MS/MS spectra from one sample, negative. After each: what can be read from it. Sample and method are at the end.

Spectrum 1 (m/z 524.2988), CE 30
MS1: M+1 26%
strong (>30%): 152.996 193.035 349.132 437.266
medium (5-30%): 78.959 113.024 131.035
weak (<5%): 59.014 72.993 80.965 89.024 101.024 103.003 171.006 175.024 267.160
Likely the lipid LPS 18:0 (C24H48NO9P, [M-H]-). It comes off at 232 s.
Annotated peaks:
- 72.993 = C2HO3-
- 78.959 = O3P-
- 103.003 = C3H3O4-
- 113.024 = C5H5O3-
- 131.035 = C5H7O4-
- 152.996 = C3H6O5P-
- 267.160 = C15H23O4-
- 437.266 = C21H42O7P- (C3H5NO2 lost)

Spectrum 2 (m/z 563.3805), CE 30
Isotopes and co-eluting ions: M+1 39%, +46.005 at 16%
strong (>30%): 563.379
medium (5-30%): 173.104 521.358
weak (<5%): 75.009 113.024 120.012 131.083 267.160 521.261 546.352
Likely Arg-CA, CC(CCC(=O)NC(CCCNC(=N)N)C(=O)O)C1CCC2C3C(O)CC4CC(O)CCC4(C)C3CC(O)C12C or a close isomer (C30H52N4O6, [M-H]-). It comes off at 232 s.
Annotated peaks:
- 75.009 = C2H3O3-
- 113.024 = C5H5O3-
- 131.083 = C5H11N2O2-
- 173.104 = C6H13N4O2-
- 267.160 = C15H23O4-
- 521.358 = C29H49N2O6- (CH2N2 lost)
- 546.352 = C30H48N3O6- (NH3 lost)
- 563.379 = C30H51N4O6- precursor

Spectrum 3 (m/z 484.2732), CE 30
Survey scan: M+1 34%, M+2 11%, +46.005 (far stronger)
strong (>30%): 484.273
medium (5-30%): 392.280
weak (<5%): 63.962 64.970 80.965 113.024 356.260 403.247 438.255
Tentative composition C25H42NO6S-. Another ion of the same compound would help confirm this. It comes off at 233 s.
Annotated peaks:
- 64.970 = HO2S-
- 80.965 = HO3S-
- 113.024 = C5H5O3-
- 392.280 = C23H38NO4- (C2H4O2S lost)
- 484.273 = C25H42NO6S- precursor

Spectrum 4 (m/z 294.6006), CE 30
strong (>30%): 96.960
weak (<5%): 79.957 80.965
Likely multiply charged ion. Another ion of the same compound would help confirm this. It comes off at 234 s.

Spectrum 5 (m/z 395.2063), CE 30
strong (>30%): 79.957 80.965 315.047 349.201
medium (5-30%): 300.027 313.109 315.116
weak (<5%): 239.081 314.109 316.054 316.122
Ion formula C21H31O7-; adduct and structure open. A better scan would help confirm this. Much of the strong signal is not assigned to this ion. The spectrum may be mixed. It comes off at 231 s.

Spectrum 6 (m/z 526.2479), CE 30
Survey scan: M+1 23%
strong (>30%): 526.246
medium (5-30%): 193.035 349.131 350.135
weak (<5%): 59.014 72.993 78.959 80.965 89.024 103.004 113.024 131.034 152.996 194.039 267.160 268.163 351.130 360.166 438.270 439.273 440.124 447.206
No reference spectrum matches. No formula scored well. It comes off at 233 s.

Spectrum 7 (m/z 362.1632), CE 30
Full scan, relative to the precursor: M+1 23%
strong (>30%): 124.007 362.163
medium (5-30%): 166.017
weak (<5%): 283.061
Tentative composition C16H28NO6S-. It comes off at 234 s.
Annotated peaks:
- 124.007 = C2H6NO3S-
- 166.017 = C4H8NO4S- (C12H20O2 lost)
- 362.163 = C16H28NO6S- precursor

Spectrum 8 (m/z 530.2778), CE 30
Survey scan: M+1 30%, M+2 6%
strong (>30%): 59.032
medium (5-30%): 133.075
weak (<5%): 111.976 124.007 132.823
Tentative composition C26H44NO8S-. A better scan would help confirm this. Much of the strong signal is not assigned to this ion. It comes off at 231 s.

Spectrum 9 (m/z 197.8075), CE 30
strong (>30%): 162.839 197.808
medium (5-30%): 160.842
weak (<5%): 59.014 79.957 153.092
Likely inorganic or metal-containing ion. It comes off at 232 s.

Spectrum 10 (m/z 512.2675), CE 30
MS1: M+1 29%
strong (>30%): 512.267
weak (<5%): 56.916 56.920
Tentative composition C26H42NO7S-. Another ion of the same compound would help confirm this. It comes off at 231 s.

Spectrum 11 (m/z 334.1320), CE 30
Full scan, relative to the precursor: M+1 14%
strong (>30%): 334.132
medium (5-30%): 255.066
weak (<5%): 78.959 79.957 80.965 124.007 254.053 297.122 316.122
Tentative composition C14H24NO6S-. A better scan would help confirm this. It comes off at 234 s.

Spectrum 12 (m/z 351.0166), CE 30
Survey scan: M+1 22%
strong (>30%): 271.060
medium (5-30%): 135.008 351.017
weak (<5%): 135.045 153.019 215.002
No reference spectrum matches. Ranked ion formulas (unconfirmed): C15H11O8S- 0.32. Neutral losses: SO3 to 271.060. It comes off at 234 s.

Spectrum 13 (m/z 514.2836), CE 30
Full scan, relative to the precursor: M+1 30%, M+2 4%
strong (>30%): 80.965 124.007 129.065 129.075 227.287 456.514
Tentative composition C26H44NO7S-. It comes off at 233 s.
Annotated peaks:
- 80.965 = HO3S-
- 124.007 = C2H6NO3S-
- 129.075 = C7H13S-
Ranked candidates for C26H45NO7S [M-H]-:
- CC(CCC(=O)NCCS(=O)(=O)O)C1CCC2C3CC(O)C4CC(O)CCC4(C)C3CC(O)C12C 20%
- CC(CCC(=O)NCCS(=O)(=O)O)C1CCC2C3(O)CCC4CC(O)CCC4(C)C3CC(O)C12C 10%
- taurohyocholic acid, CC(CCC(=O)NCCS(=O)(=O)O)C1CCC2C3C(O)C(O)C4CC(O)CCC4(C)C3CCC12C 5%
- CC(CCC(=O)NCCS(=O)(=O)O)C1CCC2(O)C3C(O)CC4CC(O)CCC4(C)C3CCC12C 5%
- not listed 60%

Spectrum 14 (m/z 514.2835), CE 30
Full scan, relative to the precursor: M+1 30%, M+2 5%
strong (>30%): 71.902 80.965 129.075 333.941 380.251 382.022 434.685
Tentative composition C26H44NO7S-. It comes off at 232 s.

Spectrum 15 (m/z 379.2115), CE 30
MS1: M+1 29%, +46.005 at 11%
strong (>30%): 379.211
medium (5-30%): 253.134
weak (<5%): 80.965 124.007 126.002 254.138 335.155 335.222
Tentative composition C21H31O6-. A better scan would help confirm this. It comes off at 233 s.

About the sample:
Species: Mus musculus
MS platform: Thermo Orbitrap Exploris 120
Run details: material: ileal contents; strain: C57BL/6J; treatment: saline control (gavage); extract: 80% methanol-water; dose: 0 mg/kg; time: 8 weeks
Project: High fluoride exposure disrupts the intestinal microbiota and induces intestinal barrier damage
